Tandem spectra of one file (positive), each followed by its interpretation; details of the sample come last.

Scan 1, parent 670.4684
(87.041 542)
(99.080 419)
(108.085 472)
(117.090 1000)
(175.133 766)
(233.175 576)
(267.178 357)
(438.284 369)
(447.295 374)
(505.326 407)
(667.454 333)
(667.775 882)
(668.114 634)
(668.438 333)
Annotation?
Formula: undetermined. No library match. RT = 551 s

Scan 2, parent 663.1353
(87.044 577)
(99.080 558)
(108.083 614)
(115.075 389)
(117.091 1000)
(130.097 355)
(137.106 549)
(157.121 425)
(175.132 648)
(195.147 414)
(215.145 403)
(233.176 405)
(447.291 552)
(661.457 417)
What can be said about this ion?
Low-mass fragments fit 117.091 C6H13O2+, 115.075 C6H11O2+, 87.044 C4H7O2+. Formula: undetermined. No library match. RT = 551 s

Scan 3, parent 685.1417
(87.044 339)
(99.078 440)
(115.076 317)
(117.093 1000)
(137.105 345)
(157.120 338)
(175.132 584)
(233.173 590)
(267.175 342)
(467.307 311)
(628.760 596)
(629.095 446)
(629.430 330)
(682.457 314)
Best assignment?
Low-mass fragments fit 115.076 C6H11O2+, 87.044 C4H7O2+. Formula: undetermined. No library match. RT = 551 s

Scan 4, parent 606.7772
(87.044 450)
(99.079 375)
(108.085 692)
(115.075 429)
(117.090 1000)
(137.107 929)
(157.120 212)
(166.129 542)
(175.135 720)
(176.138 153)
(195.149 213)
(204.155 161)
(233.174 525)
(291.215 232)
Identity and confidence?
Low-mass fragments fit 137.107 C8H13N2+, 87.044 C4H7O2+. Formula: undetermined. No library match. RT = 552 s

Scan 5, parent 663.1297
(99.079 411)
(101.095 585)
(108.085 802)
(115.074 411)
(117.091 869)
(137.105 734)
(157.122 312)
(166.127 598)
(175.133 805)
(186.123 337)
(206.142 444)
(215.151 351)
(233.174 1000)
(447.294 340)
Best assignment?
Low-mass fragments fit 157.122 C9H17O2+, 117.091 C6H13O2+. Formula: undetermined. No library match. RT = 552 s

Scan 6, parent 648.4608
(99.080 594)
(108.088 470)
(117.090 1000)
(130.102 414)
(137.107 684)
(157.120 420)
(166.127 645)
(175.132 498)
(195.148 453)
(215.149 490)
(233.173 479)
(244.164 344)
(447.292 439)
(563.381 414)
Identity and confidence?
Low-mass fragments fit 137.107 C8H13N2+. Formula: undetermined. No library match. RT = 553 s

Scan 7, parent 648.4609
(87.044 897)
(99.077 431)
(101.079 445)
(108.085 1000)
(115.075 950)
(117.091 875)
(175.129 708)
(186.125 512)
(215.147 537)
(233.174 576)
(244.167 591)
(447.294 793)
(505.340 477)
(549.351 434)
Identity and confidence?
Low-mass fragments fit 117.091 C6H13O2+, 87.044 C4H7O2+. Formula: undetermined. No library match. RT = 554 s

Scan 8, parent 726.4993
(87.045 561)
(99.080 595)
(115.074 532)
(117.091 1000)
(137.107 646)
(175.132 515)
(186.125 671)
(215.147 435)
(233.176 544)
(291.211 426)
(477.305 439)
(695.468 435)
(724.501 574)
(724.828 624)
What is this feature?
Low-mass fragments fit 137.107 C8H13N2+, 117.091 C6H13O2+. Formula: undetermined. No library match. RT = 554 s

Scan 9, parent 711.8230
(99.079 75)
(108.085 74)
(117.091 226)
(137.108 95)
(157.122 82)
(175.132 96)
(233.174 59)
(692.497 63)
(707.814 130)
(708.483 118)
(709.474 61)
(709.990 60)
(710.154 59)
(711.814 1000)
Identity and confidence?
Low-mass fragments fit 157.122 C9H17O2+, 117.091 C6H13O2+. Formula: undetermined. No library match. RT = 554 s

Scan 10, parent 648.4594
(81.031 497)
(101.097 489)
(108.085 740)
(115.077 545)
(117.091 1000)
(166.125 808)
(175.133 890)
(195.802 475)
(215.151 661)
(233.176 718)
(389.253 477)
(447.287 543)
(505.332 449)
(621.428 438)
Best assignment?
Low-mass fragments fit 117.091 C6H13O2+. Formula: undetermined. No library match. RT = 555 s

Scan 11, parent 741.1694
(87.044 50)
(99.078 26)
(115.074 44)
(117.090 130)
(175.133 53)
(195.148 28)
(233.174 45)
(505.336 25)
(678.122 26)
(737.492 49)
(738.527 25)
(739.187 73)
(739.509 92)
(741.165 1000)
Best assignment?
Low-mass fragments fit 87.044 C4H7O2+. Formula: undetermined. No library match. RT = 555 s

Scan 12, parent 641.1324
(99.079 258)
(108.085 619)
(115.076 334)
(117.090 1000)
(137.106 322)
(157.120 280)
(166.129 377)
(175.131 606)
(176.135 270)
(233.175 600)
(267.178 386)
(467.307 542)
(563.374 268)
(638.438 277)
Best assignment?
Low-mass fragments fit 115.076 C6H11O2+. Formula: undetermined. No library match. RT = 555 s

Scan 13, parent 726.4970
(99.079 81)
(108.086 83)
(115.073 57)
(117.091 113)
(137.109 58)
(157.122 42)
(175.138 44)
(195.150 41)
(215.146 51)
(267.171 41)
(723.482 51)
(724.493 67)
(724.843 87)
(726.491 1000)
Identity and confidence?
Low-mass fragments fit 157.122 C9H17O2+, 117.091 C6H13O2+. Formula: undetermined. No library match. RT = 556 s

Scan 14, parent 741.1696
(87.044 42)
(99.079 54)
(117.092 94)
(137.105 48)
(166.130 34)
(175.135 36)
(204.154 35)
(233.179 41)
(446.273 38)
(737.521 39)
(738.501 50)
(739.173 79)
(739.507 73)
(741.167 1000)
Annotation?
Low-mass fragments fit 87.044 C4H7O2+. Formula: undetermined. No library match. RT = 556 s

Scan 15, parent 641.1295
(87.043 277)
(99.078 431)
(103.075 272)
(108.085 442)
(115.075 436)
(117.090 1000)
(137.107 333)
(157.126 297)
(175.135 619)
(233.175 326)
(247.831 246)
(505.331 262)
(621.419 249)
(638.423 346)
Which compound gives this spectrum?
Low-mass fragments fit 137.107 C8H13N2+, 115.075 C6H11O2+, 87.043 C4H7O2+. Formula: undetermined. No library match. RT = 556 s

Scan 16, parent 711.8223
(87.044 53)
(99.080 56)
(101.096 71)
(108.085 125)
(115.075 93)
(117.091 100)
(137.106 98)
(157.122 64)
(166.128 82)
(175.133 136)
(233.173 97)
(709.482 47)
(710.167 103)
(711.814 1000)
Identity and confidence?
Low-mass fragments fit 117.091 C6H13O2+, 115.075 C6H11O2+, 101.096 C6H13O+. Formula: undetermined. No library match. RT = 557 s

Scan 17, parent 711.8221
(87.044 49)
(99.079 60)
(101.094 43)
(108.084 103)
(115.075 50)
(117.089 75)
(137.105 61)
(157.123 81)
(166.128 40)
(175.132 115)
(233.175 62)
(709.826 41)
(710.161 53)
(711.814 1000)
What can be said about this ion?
Low-mass fragments fit 157.123 C9H17O2+, 115.075 C6H11O2+, 87.044 C4H7O2+. Formula: undetermined. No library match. RT = 558 s

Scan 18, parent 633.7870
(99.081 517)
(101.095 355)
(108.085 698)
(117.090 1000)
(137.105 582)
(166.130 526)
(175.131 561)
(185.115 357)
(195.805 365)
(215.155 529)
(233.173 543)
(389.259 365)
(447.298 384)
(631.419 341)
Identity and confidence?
Low-mass fragments fit 99.081 C6H11O+. Formula: undetermined. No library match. RT = 558 s

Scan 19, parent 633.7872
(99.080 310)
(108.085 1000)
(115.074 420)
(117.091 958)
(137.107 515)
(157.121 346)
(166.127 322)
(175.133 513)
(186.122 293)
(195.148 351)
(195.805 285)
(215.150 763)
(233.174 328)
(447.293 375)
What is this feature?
Low-mass fragments fit 137.107 C8H13N2+, 99.080 C6H11O+. Formula: undetermined. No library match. RT = 559 s

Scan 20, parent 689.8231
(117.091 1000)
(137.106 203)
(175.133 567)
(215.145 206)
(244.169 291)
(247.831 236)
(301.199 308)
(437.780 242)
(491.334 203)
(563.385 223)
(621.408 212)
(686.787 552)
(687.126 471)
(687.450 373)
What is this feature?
Low-mass fragments fit 117.091 C6H13O2+. Formula: undetermined. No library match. RT = 559 s

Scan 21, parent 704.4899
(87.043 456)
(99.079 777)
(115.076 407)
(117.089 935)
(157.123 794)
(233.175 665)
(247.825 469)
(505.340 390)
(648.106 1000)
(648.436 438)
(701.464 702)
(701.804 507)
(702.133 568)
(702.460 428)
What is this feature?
Low-mass fragments fit 115.076 C6H11O2+, 87.043 C4H7O2+. Formula: undetermined. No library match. RT = 560 s

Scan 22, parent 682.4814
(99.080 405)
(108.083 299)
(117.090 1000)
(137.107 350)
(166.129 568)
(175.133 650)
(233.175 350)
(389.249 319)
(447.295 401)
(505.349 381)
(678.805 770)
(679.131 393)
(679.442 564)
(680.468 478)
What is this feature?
Low-mass fragments fit 137.107 C8H13N2+, 99.080 C6H11O+. Formula: undetermined. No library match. RT = 560 s

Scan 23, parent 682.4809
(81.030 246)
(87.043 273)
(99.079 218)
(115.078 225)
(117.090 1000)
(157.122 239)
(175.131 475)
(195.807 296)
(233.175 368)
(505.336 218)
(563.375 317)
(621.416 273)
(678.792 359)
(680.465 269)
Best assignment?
Low-mass fragments fit 157.122 C9H17O2+, 87.043 C4H7O2+. Formula: undetermined. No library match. RT = 561 s

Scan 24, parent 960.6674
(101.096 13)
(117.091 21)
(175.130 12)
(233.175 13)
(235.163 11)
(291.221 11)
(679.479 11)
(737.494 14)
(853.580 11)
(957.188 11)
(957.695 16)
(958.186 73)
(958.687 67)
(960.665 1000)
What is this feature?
Low-mass fragments fit 117.091 C6H13O2+. Formula: undetermined. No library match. RT = 562 s

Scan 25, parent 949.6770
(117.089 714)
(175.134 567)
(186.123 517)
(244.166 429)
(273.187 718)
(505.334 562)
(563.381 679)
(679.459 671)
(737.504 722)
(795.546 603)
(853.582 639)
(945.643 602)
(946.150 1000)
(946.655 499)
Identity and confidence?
Formula: undetermined. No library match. RT = 562 s

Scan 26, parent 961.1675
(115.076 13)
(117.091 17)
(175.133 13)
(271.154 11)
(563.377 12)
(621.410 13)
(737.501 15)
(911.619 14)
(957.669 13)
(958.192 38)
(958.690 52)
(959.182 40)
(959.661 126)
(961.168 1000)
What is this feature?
Low-mass fragments fit 117.091 C6H13O2+. Formula: undetermined. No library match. RT = 563 s

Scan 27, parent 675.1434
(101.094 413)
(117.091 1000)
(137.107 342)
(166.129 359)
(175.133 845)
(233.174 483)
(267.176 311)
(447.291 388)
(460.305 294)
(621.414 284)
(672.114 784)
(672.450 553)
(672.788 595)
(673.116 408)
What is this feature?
Best ion formula, uncertain: C36H28NaO12+. This scan alone may not settle the call. Much of the strong signal is not assigned to this ion. RT = 563 s

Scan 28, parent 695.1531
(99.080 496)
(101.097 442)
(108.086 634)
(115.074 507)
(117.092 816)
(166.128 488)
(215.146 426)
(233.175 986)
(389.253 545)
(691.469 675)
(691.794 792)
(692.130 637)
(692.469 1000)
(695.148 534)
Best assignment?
Formula: undetermined. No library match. RT = 566 s

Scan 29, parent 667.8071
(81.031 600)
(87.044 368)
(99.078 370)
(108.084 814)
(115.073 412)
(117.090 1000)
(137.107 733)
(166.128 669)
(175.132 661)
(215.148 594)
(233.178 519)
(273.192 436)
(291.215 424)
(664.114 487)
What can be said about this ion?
Low-mass fragments fit 137.107 C8H13N2+, 87.044 C4H7O2+. Formula: undetermined. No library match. RT = 566 s
